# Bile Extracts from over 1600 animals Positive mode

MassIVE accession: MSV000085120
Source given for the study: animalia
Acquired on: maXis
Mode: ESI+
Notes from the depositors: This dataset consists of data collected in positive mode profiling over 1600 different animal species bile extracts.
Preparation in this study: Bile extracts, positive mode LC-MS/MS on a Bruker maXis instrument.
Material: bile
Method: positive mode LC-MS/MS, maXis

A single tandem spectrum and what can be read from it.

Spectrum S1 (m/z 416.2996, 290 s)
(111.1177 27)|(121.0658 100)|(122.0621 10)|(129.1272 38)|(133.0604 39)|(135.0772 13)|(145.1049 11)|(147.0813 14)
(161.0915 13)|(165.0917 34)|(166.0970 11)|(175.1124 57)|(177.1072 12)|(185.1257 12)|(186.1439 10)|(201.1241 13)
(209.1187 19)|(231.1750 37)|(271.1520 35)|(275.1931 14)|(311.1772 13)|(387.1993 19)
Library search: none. Formula: undetermined. By mass alone: 121.0658 C8H9O+, 111.1177 C8H15+.
